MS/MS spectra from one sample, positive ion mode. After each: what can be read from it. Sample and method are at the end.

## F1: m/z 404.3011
(368.2781,100) C21H38NO4+ loss of 2 H2O
(120.0637,77) C4H10NO3+
(102.0518,44)
(369.2795,23)
(350.2683,16) C21H36NO3+ loss of 3 H2O
(386.2894,15) C21H40NO5+ loss of H2O
(342.2637,13) C19H36NO4+ loss of C2H6O2
(312.2158,11)
(387.2486,8)
(95.0812,7)
(330.2229,7) C17H32NO5+ loss of C4H10O
(340.2825,6) C20H38NO3+ loss of CH2O2 + H2O
(322.2698,5) C20H36NO2+ loss of CH6O4
(109.0996,5) C8H13+
-> C21H42NO6+; most likely C21H41NO6 as [M+H]+. No structure assigned. Confidence 0.82. Observed at 893 s.

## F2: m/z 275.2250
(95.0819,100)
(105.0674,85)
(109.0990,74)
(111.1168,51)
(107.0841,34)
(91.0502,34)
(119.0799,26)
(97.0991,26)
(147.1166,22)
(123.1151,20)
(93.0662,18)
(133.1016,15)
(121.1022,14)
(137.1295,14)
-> Low-mass fragments fit 111.1168 C8H15+, 97.0991 C7H13+. Observed at 855 s.

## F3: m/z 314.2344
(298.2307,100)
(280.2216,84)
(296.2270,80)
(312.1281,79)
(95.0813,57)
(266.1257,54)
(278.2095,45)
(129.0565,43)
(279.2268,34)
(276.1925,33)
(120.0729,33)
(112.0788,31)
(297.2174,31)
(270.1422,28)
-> Losses from the precursor: 2 H2O to 278.2095. Observed at 843 s.

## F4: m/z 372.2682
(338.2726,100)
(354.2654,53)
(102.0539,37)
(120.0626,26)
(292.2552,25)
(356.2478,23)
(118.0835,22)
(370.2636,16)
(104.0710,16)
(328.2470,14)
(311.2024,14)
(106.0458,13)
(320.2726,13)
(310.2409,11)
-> Low-mass fragments fit 104.0710 C4H10NO2+, 102.0539 C4H8NO2+. Observed at 889 s.

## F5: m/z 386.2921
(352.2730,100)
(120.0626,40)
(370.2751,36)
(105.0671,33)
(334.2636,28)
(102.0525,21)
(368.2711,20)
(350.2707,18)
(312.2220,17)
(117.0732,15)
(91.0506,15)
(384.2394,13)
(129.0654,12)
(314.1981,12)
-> Losses from the precursor: 2 H2O to 350.2707. Observed at 852 s.

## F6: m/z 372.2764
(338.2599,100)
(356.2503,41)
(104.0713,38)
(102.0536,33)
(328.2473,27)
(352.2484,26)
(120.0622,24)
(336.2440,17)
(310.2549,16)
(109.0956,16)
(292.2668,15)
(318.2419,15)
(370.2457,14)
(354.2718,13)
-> Losses from the precursor: 3 H2O to 318.2419. Low-mass fragments fit 104.0713 C4H10NO2+, 102.0536 C4H8NO2+. Observed at 848 s.

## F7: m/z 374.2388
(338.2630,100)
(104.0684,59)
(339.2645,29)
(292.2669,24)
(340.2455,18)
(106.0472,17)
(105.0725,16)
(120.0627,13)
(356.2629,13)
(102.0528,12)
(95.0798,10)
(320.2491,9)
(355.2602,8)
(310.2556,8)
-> Losses from the precursor: HCl to 338.2630. Low-mass fragments fit 104.0684 C4H10NO2+, 102.0528 C4H8NO2+. Observed at 854 s.

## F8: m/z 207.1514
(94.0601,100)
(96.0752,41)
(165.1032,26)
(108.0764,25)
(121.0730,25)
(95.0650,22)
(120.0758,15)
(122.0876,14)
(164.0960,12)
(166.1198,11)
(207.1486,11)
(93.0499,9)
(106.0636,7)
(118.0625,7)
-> Losses from the precursor: C3H6 to 165.1032. Observed at 876 s.

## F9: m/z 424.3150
(110.0698,100) C5H8N3+
(424.3100,94) C23H42N3O4+ precursor
(406.3048,88) C23H40N3O3+ loss of H2O
(407.3094,17)
(111.0722,7)
(360.2937,5)
(388.2957,5) C23H38N3O2+ loss of 2 H2O
(95.0545,4)
-> Ion formula probably C23H42N3O4+. Confidence 0.83. Observed at 846 s.
Ranked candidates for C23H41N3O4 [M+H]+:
CCCCCCCCCCCCCCC(O)CC(=O)NC(Cc1cnc[nH]1)C(=O)O (in silico) 12%
not listed 88%

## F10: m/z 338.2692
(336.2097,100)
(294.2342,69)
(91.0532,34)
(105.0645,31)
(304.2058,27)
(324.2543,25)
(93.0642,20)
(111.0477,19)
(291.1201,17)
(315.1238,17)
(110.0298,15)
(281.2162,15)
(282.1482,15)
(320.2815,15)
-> Ion formula probably C20H36NO3+. Some main peaks are unassigned, so the spectrum may be mixed. Observed at 844 s.

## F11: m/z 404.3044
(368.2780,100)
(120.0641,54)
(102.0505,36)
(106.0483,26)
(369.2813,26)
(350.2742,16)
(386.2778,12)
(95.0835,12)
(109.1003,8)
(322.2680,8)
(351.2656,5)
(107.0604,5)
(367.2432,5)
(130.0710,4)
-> Losses from the precursor: 2 H2O to 368.2780. Low-mass fragments fit 120.0641 C4H10NO3+, 106.0483 C3H8NO3+. Observed at 852 s.

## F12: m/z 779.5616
(390.2837,100) C20H40NO6+
(354.2615,51) C20H36NO4+
(120.0651,32) C4H10NO3+
(391.2851,29)
(372.2731,25) C20H38NO5+
(102.0508,11)
(355.2666,11)
(373.2747,10)
(436.2694,6)
(392.2794,5) C23H38NO4+
(380.2392,4)
(109.0993,4)
(274.1634,3)
(336.2473,3)
-> C40H79N2O12+; most likely C20H39NO6 as [2M+H]+. No structure assigned. Another ion of the same compound would help confirm this. Confidence 0.77. Observed at 892 s.

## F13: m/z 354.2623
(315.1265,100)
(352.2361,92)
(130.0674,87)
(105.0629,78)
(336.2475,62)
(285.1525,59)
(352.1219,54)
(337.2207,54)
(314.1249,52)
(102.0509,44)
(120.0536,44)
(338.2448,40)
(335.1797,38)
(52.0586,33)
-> Losses from the precursor: H2O to 336.2475. Observed at 832 s.

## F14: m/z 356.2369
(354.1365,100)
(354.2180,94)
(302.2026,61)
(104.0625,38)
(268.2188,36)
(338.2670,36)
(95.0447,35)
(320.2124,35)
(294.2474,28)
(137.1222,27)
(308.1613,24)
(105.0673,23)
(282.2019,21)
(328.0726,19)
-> Losses from the precursor: 2 H2O to 320.2124, 3 H2O to 302.2026. Observed at 842 s.

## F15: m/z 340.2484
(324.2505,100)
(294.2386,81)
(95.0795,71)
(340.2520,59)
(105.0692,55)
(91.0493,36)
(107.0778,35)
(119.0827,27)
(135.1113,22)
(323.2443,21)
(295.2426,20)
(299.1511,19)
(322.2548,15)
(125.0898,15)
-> Losses from the precursor: CH2O2 to 294.2386. Observed at 830 s.

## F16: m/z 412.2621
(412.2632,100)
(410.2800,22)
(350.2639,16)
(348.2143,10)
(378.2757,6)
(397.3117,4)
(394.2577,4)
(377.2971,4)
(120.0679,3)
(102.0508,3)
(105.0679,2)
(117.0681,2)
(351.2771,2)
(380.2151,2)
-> Ion formula probably C20H39NNaO6+. Another ion of the same compound would help confirm this. Observed at 887 s.

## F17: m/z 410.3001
(110.0707,100) C5H8N3+
(392.2882,99) C22H38N3O3+ loss of H2O
(393.2921,20)
(354.2763,15) C19H36N3O3+ loss of C3H4O
(346.2821,14) C21H36N3O+ loss of CH2O2 + H2O
(408.2740,8)
(337.2473,7) C19H33N2O3+ loss of C3H7NO
(93.0392,7)
(120.0762,5) C3H10N3O2+
(338.2427,5) C18H32N3O3+ loss of C4H8O
(95.0582,5) C5H7N2+
(348.2602,5) C20H34N3O2+ loss of C2H6O2
(355.2846,4) C21H39O4+ loss of CHN3
(394.2710,4)
-> Ion formula probably C22H40N3O4+. Confidence 0.58. Observed at 862 s.
Ranked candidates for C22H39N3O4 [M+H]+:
3-hydroxyhexadecanoyl histidine, CCCCCCCCCCCCCC(O)CC(=O)NC(Cc1cnc[nH]1)C(=O)O (in silico) 13%
not listed 87%

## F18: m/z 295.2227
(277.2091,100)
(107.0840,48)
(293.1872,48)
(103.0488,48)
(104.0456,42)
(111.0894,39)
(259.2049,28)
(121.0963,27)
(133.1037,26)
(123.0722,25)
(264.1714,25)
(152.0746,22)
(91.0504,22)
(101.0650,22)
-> Losses from the precursor: H2O to 277.2091. Observed at 827 s.

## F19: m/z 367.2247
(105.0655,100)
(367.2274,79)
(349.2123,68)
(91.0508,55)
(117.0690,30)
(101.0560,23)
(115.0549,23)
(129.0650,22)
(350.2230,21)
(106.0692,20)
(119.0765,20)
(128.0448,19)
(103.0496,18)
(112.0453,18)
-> Ion formula probably C24H31O3+. May be an in-source fragment. Some main peaks are unassigned, so the spectrum may be mixed. Observed at 873 s.

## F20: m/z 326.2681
(308.2546,100) C19H34NO2+ loss of H2O
(309.2527,23)
(326.2690,15) C19H36NO3+ precursor
(95.0817,14)
(307.2015,12)
(96.0800,11) C6H10N+
(310.2607,10)
(91.0496,8)
(119.0832,8) C9H11+
(291.1966,7)
(289.1837,7)
(107.0825,6)
(110.0574,6)
(306.1979,6)
-> Ion formula probably C19H36NO3+. Confidence 0.60. Observed at 834 s.

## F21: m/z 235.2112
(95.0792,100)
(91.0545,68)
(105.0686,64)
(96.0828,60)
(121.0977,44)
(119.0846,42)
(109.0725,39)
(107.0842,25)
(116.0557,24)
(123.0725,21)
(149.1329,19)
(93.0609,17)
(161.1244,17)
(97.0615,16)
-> No annotation. Observed at 865 s.

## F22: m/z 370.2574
(352.2460,100) C20H34NO4+ loss of H2O
(120.0650,25) C4H10NO3+
(102.0524,22)
(353.2499,21)
(368.2581,14)
(328.2411,13)
(324.2601,8)
(91.0442,8)
(334.2595,8)
(105.0709,7) C8H9+
(121.0585,7)
(336.2581,6)
(109.1046,6)
(354.2502,5)
-> Ion formula probably C20H36NO5+. A better scan would help confirm this. Confidence 0.81. Observed at 840 s.

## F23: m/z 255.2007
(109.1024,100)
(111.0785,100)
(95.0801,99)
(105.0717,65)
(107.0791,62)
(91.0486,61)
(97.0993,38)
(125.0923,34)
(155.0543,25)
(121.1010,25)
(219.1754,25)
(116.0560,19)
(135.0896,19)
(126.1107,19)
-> Low-mass fragments fit 107.0791 C3H11N2O2+. Observed at 850 s.

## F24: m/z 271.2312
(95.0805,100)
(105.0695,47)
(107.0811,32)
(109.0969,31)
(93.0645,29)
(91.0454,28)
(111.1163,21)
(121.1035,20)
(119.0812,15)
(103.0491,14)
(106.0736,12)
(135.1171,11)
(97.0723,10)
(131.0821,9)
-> Unassigned. Observed at 870 s.

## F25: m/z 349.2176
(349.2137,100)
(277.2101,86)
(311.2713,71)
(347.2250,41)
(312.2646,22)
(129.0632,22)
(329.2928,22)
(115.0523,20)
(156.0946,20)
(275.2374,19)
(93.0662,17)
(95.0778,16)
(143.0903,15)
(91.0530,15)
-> Unknown. Observed at 877 s.

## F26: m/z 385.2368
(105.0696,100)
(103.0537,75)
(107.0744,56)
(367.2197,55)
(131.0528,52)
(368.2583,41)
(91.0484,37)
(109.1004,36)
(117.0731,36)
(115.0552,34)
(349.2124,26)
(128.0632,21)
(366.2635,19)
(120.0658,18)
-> Ion formula probably C24H33O4+. Observed at 837 s.

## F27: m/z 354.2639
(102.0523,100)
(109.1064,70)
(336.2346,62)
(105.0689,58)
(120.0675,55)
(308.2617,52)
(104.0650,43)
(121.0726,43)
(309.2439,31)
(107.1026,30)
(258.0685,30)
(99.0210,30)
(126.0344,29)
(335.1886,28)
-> Ion formula probably C20H36NO4+. Observed at 891 s.

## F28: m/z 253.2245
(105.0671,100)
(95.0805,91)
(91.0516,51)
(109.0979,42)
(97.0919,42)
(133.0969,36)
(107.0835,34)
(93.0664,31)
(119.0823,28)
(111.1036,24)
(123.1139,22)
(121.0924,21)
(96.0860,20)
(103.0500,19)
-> Unassigned. Observed at 871 s.

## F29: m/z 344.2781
(308.2573,100) C19H34NO2+ loss of 2 H2O
(309.2599,30)
(95.0803,12)
(109.0988,8) C8H13+
(326.2675,6) C19H36NO3+ loss of H2O
(310.2682,6)
(105.0670,4)
(91.0497,4)
(119.0865,3)
-> Ion formula probably C19H38NO4+. Confidence 0.86. Observed at 836 s.

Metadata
Source: Bacillus velezensis
Acquired on: micrOTOF-Q II
Study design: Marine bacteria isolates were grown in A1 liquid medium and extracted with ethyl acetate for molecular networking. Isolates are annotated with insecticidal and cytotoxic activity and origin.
Preparation in this study: Cultures in A1 liquid medium extracted with ethyl acetate; reverse phase C18 LC-MS on micrOTOF-Q II, electrospray positive mode.
Material: bacterial culture extract
Insecticidal activity class: C
Method: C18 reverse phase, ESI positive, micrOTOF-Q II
Medium: A1 liquid medium
Extract: ethyl acetate
Dataset: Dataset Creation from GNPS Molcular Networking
